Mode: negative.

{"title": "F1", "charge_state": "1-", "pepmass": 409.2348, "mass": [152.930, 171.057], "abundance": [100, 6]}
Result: Tentative composition C19H38O7P-. A better scan would help confirm this. Much of the strong signal is not assigned to this ion. It comes off at 2660 s. CE 35.

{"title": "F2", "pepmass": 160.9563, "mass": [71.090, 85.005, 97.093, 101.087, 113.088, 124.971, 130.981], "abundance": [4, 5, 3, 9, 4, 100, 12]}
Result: Tentative composition C6H3Cl2O-. A better scan would help confirm this. Much of the strong signal is not assigned to this ion. It comes off at 2665 s. CE 35.

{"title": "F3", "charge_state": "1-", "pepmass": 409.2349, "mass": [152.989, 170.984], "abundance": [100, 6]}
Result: Tentative composition C19H38O7P-. A better scan would help confirm this. It comes off at 2662 s. CE 35.

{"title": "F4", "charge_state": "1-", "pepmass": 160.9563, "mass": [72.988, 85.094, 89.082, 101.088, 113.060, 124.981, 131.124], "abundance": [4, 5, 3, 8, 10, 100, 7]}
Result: Tentative composition C6H3Cl2O-. May be an in-source fragment. It comes off at 2660 s. CE 35.

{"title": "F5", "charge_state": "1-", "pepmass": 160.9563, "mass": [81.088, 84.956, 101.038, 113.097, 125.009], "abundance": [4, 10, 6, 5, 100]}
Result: Tentative composition C6H3Cl2O-. May be an in-source fragment. Much of the strong signal is not assigned to this ion. It comes off at 2661 s. CE 35.

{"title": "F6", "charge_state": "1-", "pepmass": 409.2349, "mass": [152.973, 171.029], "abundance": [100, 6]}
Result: Tentatively the lipid LPA 16:0 (C19H39O7P, [M-H]-). A better scan would help confirm this. It comes off at 2665 s. CE 35.

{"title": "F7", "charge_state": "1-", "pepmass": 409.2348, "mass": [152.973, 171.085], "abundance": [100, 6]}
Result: Tentative composition C19H38O7P-. A better scan would help confirm this. Much of the strong signal is not assigned to this ion. It comes off at 2663 s. CE 35.

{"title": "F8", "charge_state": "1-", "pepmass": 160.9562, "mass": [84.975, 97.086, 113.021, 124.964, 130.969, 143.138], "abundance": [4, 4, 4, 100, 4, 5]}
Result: Tentative composition C6H3Cl2O-. May be an in-source fragment. Much of the strong signal is not assigned to this ion. It comes off at 2663 s. CE 35.

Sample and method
Listed for the study as a whole: Jatropha curcas, blank sample
MS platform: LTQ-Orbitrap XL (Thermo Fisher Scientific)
Sample metadata: dev stage: stage 2; tissue: fruit; isolate: KDRI2022_SE15_JC0002; organism: Jatropha curcas
Project: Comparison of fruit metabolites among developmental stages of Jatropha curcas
